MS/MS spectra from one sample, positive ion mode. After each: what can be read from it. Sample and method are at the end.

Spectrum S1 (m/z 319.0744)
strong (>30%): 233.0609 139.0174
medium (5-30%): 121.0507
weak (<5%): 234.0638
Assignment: Ion formula probably C17H16ClO4+. A better scan would help confirm this.

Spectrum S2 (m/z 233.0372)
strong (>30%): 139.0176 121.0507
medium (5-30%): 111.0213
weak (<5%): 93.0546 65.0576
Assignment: Ion C13H10ClO2+, likely [M+H]+ of C13H9ClO2; structure open. Likely class: Benzene and substituted derivatives. A better scan would help confirm this. Confidence 0.90.

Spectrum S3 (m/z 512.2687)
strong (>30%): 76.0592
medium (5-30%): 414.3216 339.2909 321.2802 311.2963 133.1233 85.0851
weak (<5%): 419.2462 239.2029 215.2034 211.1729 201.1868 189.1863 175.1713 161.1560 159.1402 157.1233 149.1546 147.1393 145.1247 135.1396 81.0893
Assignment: Ion formula probably C26H42NO7S+. A better scan would help confirm this. Some main peaks are unassigned, so the spectrum may be mixed.

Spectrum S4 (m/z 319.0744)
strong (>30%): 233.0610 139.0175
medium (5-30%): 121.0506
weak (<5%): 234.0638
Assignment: Ion formula probably C17H16ClO4+. A better scan would help confirm this.

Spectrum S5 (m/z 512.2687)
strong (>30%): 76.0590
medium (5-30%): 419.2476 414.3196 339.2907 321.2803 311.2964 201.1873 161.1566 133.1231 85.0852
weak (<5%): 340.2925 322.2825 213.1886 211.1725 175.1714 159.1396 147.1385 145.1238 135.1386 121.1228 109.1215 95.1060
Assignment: Ion formula probably C26H42NO7S+. A better scan would help confirm this. Some main peaks are unassigned, so the spectrum may be mixed.

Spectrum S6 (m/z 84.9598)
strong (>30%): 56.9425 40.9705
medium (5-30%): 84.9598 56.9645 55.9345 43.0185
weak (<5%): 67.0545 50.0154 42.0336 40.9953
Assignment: Reads as inorganic or metal-containing ion. Confidence 0.80.

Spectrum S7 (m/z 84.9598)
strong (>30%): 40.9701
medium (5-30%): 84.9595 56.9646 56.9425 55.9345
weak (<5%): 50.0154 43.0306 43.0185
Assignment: Reads as inorganic or metal-containing ion. Confidence 0.80.

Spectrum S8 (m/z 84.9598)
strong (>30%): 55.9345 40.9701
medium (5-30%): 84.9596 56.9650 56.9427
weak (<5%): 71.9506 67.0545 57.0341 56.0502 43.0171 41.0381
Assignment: Reads as inorganic or metal-containing ion. Confidence 0.80.

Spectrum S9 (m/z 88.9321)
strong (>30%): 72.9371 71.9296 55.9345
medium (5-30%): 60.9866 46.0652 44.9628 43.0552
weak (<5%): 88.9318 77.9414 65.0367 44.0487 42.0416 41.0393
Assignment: Reads as inorganic or metal-containing ion. Confidence 0.80.

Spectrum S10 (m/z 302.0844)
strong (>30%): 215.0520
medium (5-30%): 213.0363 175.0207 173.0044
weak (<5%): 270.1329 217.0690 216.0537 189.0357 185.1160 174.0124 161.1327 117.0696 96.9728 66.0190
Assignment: Candidate ion formulas, none certain: C16H16NO3S+ 0.42.

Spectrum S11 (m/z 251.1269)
strong (>30%): 209.1172 [C12H17O3+ loss of C2H2O]
medium (5-30%): 153.0545 [C8H9O3+ loss of C6H10O] 139.0387 [C7H7O3+] 135.0439 [C8H7O2+] 57.0701 [C4H9+]
weak (<5%): 210.1211 205.1227 191.1062 121.0286 43.0182 41.0389
Assignment: Ion C14H19O4+, likely [M+H]+ of C14H18O4; structure open. Confidence 0.78.

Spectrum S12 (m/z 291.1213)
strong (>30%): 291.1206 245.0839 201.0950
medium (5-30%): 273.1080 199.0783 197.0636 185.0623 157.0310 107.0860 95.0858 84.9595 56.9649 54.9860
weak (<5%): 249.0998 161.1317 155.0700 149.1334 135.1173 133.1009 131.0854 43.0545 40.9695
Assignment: Small ions: 107.0860 C8H11+, 95.0858 C7H11+.

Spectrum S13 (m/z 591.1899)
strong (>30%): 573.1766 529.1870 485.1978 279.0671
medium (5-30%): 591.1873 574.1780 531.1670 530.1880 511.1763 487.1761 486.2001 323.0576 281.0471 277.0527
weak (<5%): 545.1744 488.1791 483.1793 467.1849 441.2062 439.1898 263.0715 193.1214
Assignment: Mass differences fit H2O to 573.1766, C2H4O2 to 531.1670.

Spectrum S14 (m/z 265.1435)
strong (>30%): 223.1323 [C13H19O3+ loss of C2H2O]
medium (5-30%): 167.0701 [C9H11O3+ loss of C6H10O] 153.0538 [C8H9O3+] 135.0435 [C8H7O2+] 57.0703 [C4H9+]
weak (<5%): 237.1487 224.1353 205.1194 193.1214 191.1079 163.1112 121.0279 95.0841 93.0701 85.0645 41.0383
Assignment: Ion C15H21O4+, likely [M+H]+ of C15H20O4; structure open. Confidence 0.71.

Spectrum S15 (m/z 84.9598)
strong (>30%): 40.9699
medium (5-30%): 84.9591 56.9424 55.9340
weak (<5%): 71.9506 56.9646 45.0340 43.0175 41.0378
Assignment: Reads as inorganic or metal-containing ion. Confidence 0.80.

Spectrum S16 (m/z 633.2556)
strong (>30%): 633.2549 [C33H37N4O9+ (precursor)]
medium (5-30%): 429.1648 [C22H25N2O7+] 427.1497 [C22H23N2O7+] 299.1387 [C17H19N2O3+]
weak (<5%): 615.2444 [C33H35N4O8+ loss of H2O] 515.2274 430.1683 428.1506 411.1549 383.1588 333.1444 327.1333 [C18H19N2O4+] 317.1124 315.1324 301.1175 [C16H17N2O4+] 300.1425 286.1313 285.1238 255.1130 207.1112 205.0970 [C11H13N2O2+] 190.0865
Assignment: Ion formula probably C33H37N4O9+. Confidence 0.66.

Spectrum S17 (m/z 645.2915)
strong (>30%): 581.2383 [C33H33N4O6+ loss of C2H8O2] 494.2273 [C27H32N3O6+] 295.1071 [C17H15N2O3+]
medium (5-30%): 613.2618 599.2492 [C33H35N4O7+ loss of C2H6O] 582.2421 537.2500 [C32H33N4O4+] 495.2323 462.2013 [C26H28N3O5+] 297.1226 [C17H17N2O3+]
weak (<5%): 614.2560 600.2516 538.2457 522.2250 493.2184 492.2116 [C27H30N3O6+] 463.2064 305.1483 301.1532 296.1115 253.0967 210.1139
Assignment: Ion formula probably C35H41N4O8+. Likely class: Tetrapyrroles and derivatives. Confidence 0.62.

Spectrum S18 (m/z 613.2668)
strong (>30%): 581.2380 [C33H33N4O6+ loss of CH4O] 295.1076 [C17H15N2O3+]
medium (5-30%): 583.2530 [C33H35N4O6+ loss of CH2O] 582.2417 569.2380 [C32H33N4O6+ loss of C2H4O] 537.2496 [C32H33N4O4+ loss of C2H4O3] 522.2235 [C28H32N3O7+ loss of C6H5N] 327.1337 [C18H19N2O4+] 297.1213 296.1104 253.0974 [C15H13N2O2+]
weak (<5%): 596.2364 595.2196 570.2390 563.2225 538.2547 494.2304 463.2115 312.1113 267.1122 251.1169 [C16H15N2O+] 245.2472
Assignment: Ion C34H37N4O7+, likely [M+H]+ of C34H36N4O7; structure open. Likely class: Tetrapyrroles and derivatives. Confidence 0.76.

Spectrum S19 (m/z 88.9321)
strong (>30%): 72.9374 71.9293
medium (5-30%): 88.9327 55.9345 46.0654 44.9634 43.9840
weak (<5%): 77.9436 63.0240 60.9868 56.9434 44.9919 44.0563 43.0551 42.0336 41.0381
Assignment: Reads as inorganic or metal-containing ion. Confidence 0.80.

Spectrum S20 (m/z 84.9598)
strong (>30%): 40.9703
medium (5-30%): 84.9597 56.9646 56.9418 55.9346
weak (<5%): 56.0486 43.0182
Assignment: Reads as inorganic or metal-containing ion. Confidence 0.80.

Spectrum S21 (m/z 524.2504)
strong (>30%): 331.1902 [C20H27O4+] 285.1848 [C19H25O2+]
medium (5-30%): 461.2160 [C25H33O8+ loss of CH5NO2] 332.1933 303.1947 [C19H27O3+] 286.1877 267.1737 [C19H23O+]
weak (<5%): 462.2174 289.1439 268.1776 243.1368 215.1062
Assignment: Ion C26H38NO10+, likely [M+NH4]+ of C26H34O10; structure open. Likely class: Prenol lipids. Confidence 0.89.

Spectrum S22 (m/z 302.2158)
strong (>30%): 189.1636 [C14H21+] 165.1637 [C12H21+] 133.1012 [C10H13+] 109.1012 [C8H13+] 95.0855 [C7H11+] 83.0856 [C6H11+] 81.0699 [C6H9+] 69.0700 [C5H9+] 67.0544 [C5H7+]
medium (5-30%): 207.1739 [C14H23O+ loss of C2H9NOS] 163.1483 [C12H19+] 147.1166 [C11H15+] 137.0958 [C9H13O+] 123.1165 [C9H15+] 123.0800 [C8H11O+] 121.1009 [C9H13+] 119.0854 [C9H11+] 107.0853 [C8H11+] 97.1010 [C7H13+] 93.0698 [C7H9+] 57.0702 [C4H9+] 55.0543 [C4H7+]
Assignment: Ion formula probably C16H32NO2S+. Confidence 0.81.

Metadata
Source: Homo sapiens
Acquired on: 6545 Q-TOF LC/MS
Dose: 40 uL injection
Dataset: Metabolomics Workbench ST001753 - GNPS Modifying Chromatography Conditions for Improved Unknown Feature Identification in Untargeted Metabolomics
